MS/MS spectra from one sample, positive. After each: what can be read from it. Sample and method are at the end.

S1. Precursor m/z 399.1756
100.112	60	C6H14N+
112.076	165	C6H10NO+
130.086	76	C6H12NO2+
138.128	150	C9H16N+
140.144	56	C9H18N+
152.143	999	C10H18N+
153.147	57
154.159	809	C10H20N+
168.138	279	C10H18NO+
176.143	54	C12H18N+
180.102	60	C10H14NO2+
182.118	282	C10H16NO2+
184.133	105	C10H18NO2+
194.118	107	C11H16NO2+
196.133	523	C11H18NO2+
198.149	79	C11H20NO2+
212.128	59	C11H18NO3+
226.108	142	C11H16NO4+
267.207	63	C15H27N2O2+
311.197	56	C16H27N2O4+ (C2O4 lost)
315.134	55	C17H19N2O4+ (CH8O4 lost)
381.225	102
Annotation: Best ion formula, uncertain: C18H27N2O8+. (p = 0.56). Eluted at 0.7 min.

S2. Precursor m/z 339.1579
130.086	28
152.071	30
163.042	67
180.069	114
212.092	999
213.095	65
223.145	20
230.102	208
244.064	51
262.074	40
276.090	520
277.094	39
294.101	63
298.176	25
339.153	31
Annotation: Candidate ion formulas, none certain: C13H27N2O6S+ (score 0.23, explains 86%). Eluted at 0.9 min.

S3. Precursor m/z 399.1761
110.071	64
112.076	129	C6H10NO+
112.112	62	C7H14N+
130.086	333	C6H12NO2+
138.128	187	C9H16N+
152.143	999	C10H18N+
153.147	60
154.159	921	C10H20N+
155.162	71
168.138	209	C10H18NO+
182.118	303	C10H16NO2+
184.133	94	C10H18NO2+
194.118	62	C11H16NO2+
196.133	530	C11H18NO2+
198.149	82	C11H20NO2+
212.128	63	C11H18NO3+
215.139	75	C10H19N2O3+
226.107	138	C11H16NO4+
250.180	69	C15H24NO2+
267.207	89	C15H27N2O2+
285.070	68
399.177	75	precursor
Annotation: Best ion formula, uncertain: C18H27N2O8+. (p = 0.56). Eluted at 1.2 min.

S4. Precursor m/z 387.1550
112.076	47	C6H10NO+
130.086	999	C6H12NO2+
131.090	36
168.102	21
170.096	68	C12H12N+
184.133	29
186.091	32
187.108	121	C8H15N2O3+
214.086	217	C13H12NO2+
230.081	65	C13H12NO3+
254.155	24
258.076	266	C14H12NO4+
259.080	23
267.131	31
343.234	31
Annotation: Best ion formula, uncertain: C20H23N2O6+. (p = 0.51). Eluted at 1.3 min.

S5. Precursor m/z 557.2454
129.102	82	C6H13N2O+
222.113	81	C12H16NO3+
245.113	44	C10H17N2O5+
267.134	564	C13H19N2O4+
281.113	46	C13H17N2O5+
285.145	360	C13H21N2O5+
295.129	303	C14H19N2O5+
313.140	107	C14H21N2O6+
336.192	48	C17H26N3O4+
364.187	588	C18H26N3O5+
365.190	75
382.197	164	C18H28N3O6+
392.182	48	C19H26N3O6+
410.192	127	C19H28N3O7+
428.203	46	C19H30N3O8+
475.220	31	C23H31N4O7+ (CH6O4 lost)
493.230	198	C23H33N4O8+ (CH2O2 + H2O lost)
494.232	41
511.240	272	C23H35N4O9+ (CH2O2 lost)
512.242	39
539.235	110	C24H35N4O10+ (H2O lost)
557.245	999	precursor
Annotation: Best ion formula, uncertain: C24H37N4O11+. (p = 0.84). Eluted at 1.6 min.

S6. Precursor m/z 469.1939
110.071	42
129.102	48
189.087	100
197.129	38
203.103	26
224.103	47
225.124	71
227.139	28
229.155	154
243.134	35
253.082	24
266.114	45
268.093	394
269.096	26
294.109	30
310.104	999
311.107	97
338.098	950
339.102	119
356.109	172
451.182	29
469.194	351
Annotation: Candidate ion formulas, none certain: C21H33N4O4S2+ (score 0.09, explains 95%). Eluted at 1.8 min.

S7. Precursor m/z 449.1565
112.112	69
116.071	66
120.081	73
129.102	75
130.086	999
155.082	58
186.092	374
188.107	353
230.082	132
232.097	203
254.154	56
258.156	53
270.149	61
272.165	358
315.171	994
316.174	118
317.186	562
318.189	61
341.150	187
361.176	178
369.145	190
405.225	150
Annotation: Candidate ion formulas, none certain: C22H29N2O4S2+ (score 0.58, explains 96%); C21H25N2O9+ (score 0.18, explains 89%). The first would be C22H28N2O4S2 as [M+H]+. Under C22H29N2O4S2+: fragments: 369.145 C21H25N2S2+, 361.176 C20H29N2S2+, 341.150 C19H21N2O4+, 317.186 C18H25N2O3+, 315.171 C18H23N2O3+, 272.165 C17H22NO2+, 270.149 C17H20NO2+, 254.154 C17H20NO+, 232.097 C13H14NO3+, 230.082 C13H12NO3+, 188.107 C12H14NO+, 186.092 C12H12NO+, 155.082 C7H11N2O2+, 130.086 C6H12NO2+, 129.102 C6H13N2O+, 116.071 C5H10NO2+, 112.112 C7H14N+. Eluted at 1.9 min.

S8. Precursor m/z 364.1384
100.076	64	C5H10NO+
120.081	143
128.071	75	C6H10NO2+
166.086	68	C9H12NO2+
200.103	308
204.102	71	C12H14NO2+
217.130	114
220.097	130	C12H14NO3+
228.139	190	C15H18NO+
232.097	126	C13H14NO3+
254.117	114	C16H16NO2+
256.133	230	C16H18NO2+
258.149	59	C16H20NO2+
263.139	134
272.128	81	C16H18NO3+ (C2H4O4 lost)
300.123	186	C17H18NO4+ (CH2O2 + H2O lost)
302.139	227	C17H20NO4+ (CH2O3 lost)
305.150	86
318.132	92
346.129	999	C18H20NO6+ (H2O lost)
347.132	145
364.139	692	precursor
Annotation: Best ion formula, uncertain: C18H22NO7+. (p = 0.57). Eluted at 2.1 min.

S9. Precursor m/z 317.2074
107.049	40
129.102	111	C6H13N2O+
136.076	259	C8H10NO+
144.102	999	C7H14NO2+
145.105	44
158.118	216	C8H16NO2+
159.113	52	C7H15N2O2+
161.129	503	C7H17N2O2+
170.043	67
171.113	54	C8H15N2O2+
221.165	55	C13H21N2O+ (C2H8O4 lost)
222.149	90	C13H20NO2+ (C2H9NO3 lost)
232.133	39
239.176	240	C13H23N2O2+ (C2H6O3 lost)
249.160	138	C14H21N2O2+ (CH8O3 lost)
267.171	223	C14H23N2O3+ (CH6O2 lost)
275.139	472
276.143	255
277.155	542
282.170	41	C15H24NO4+ (H2O + NH3 lost)
299.197	336	C15H27N2O4+ (H2O lost)
317.207	393	precursor
Annotation: C15H29N2O5+; most likely C15H28N2O5 as [M+H]+. No structure assigned. Class: Carboxylic acids and derivatives. (p = 0.86). Eluted at 2.2 min.

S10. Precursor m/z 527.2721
129.102	65	C6H13N2O+
222.113	45	C12H16NO3+
229.155	48	C11H21N2O3+
267.134	218	C13H19N2O4+
281.113	46	C13H17N2O5+
284.112	48	C13H18NO6+
285.145	560	C13H21N2O5+
295.129	245	C14H19N2O5+
313.139	284	C14H21N2O6+
364.187	236	C18H26N3O5+
382.198	362	C18H28N3O6+
383.201	53
410.192	189	C19H28N3O7+
428.203	152	C19H30N3O8+ (C5H9NO lost)
435.260	55
437.276	68	C22H37N4O5+ (C2H2O4 lost)
463.255	246	C23H35N4O6+ (CH2O2 + H2O lost)
464.260	51
481.266	439	C23H37N4O7+ (CH2O2 lost)
482.269	88
509.263	47	C24H37N4O8+ (H2O lost)
527.271	999	precursor
Annotation: Best ion formula, uncertain: C24H39N4O9+. This ion alone may not settle the call. (p = 0.60). Eluted at 2.3 min.

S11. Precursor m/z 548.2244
112.112	101	C7H14N+
128.071	82	C6H10NO2+
129.102	59	C6H13N2O+
130.086	390	C6H12NO2+
156.102	164	C8H14NO2+
173.129	432	C8H17N2O2+
197.129	81	C10H17N2O2+
199.108	77	C9H15N2O3+
215.139	99	C10H19N2O3+
217.083	53	C8H13N2O5+
217.119	999	C9H17N2O4+
218.122	68
267.134	53	C13H19N2O4+
288.123	119	C16H18NO4+
313.140	61	C14H21N2O6+
334.161	65	C13H24N3O7+
337.140	62	C16H21N2O6+
383.144	54	C17H23N2O8+
458.229	64	C24H32N3O6+ (C2H2O4 lost)
502.218	121	C25H32N3O8+ (CH2O2 lost)
504.235	64	C25H34N3O8+ (CO2 lost)
548.225	75	precursor
Annotation: Best ion formula, uncertain: C26H34N3O10+. (p = 0.62). Eluted at 2.6 min.

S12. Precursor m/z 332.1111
120.081	35
128.071	28
130.086	37
132.102	20
137.021	22
146.060	38
173.129	20
192.102	141	C11H14NO2+
202.017	43
218.079	999	C10H13NNaO3+
219.083	68
257.128	26
263.071	23
270.134	31
286.107	29
287.104	28
287.187	41
291.170	63
313.155	180
314.157	59
315.098	44
332.111	918	precursor
Annotation: Best ion formula, uncertain: C15H19NNaO6+. (p = 0.54). Eluted at 2.8 min.

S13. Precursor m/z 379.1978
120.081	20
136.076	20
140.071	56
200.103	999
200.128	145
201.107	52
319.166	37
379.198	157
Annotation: Candidate ion formulas, none certain: C18H27N4O5+ (score 0.56, explains 88%). The first would be C18H26N4O5 as [M+H]+. Under C18H27N4O5+: peaks explained: 200.128 C10H18NO3+, 200.103 C8H14N3O3+, 140.071 C7H10NO2+. Eluted at 2.8 min.

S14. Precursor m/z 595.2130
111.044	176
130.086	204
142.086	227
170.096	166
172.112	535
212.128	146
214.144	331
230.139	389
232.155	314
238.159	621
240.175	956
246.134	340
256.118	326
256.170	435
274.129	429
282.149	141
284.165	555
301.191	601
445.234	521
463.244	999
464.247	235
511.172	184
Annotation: Candidate ion formulas, none certain: C27H35N2O13+ (score 0.48, explains 96%). Low-mass fragments fit 172.112 C12H14N+, 170.096 C12H12N+, 142.086 C7H12NO2+, 130.086 C6H12NO2+, 111.044 C6H7O2+. Eluted at 2.8 min.

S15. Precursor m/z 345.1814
116.071	123	C5H10NO2+
118.086	123	C5H12NO2+
128.107	382	C7H14NO+
130.086	503	C6H12NO2+
167.118	139	C9H15N2O+
170.097	329	C12H12N+
172.112	420	C12H14N+
185.129	191	C9H17N2O2+
185.165	282
213.124	167	C10H17N2O3+
213.160	148	C11H21N2O2+
216.102	354	C13H14NO2+
230.082	190	C13H12NO3+
256.170	417	C17H22NO+ (C2H3NO3 lost)
282.077	218
299.176	999	C18H23N2O2+ (CH2O2 lost)
300.087	669
300.179	144
301.191	995	C18H25N2O2+ (CO2 lost)
317.059	237
323.118	140
345.182	871	precursor
Annotation: C19H25N2O4+; most likely C19H24N2O4 as [M+H]+. No structure assigned. (p = 0.79). Eluted at 2.8 min.

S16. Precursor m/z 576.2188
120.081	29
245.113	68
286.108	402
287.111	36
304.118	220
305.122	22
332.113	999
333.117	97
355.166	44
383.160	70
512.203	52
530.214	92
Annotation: Candidate ion formulas, none certain: C27H34N3O11+ (score 0.40, explains 95%). Eluted at 3.4 min.

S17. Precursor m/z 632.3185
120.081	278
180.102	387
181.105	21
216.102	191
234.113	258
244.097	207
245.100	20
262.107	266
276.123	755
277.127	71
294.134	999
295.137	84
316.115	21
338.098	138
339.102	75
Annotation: Candidate ion formulas, none certain: C32H46N3O10+ (score 0.14, explains 100%). Eluted at 3.9 min.

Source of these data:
Species: Pedobacter sp. CF074
Mass spectrometer: Q Exactive
Study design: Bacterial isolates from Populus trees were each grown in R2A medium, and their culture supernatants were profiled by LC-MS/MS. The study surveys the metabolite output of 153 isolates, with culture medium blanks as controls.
Medium: R2A
Material: culture supernatant
Extract: methanol-water (1:1)
Strain: Pedobacter sp. CF074
Method: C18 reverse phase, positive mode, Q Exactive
Dataset: Populus trees 153 microbial isolates
Tags: Populus tree, Plant-microbiome
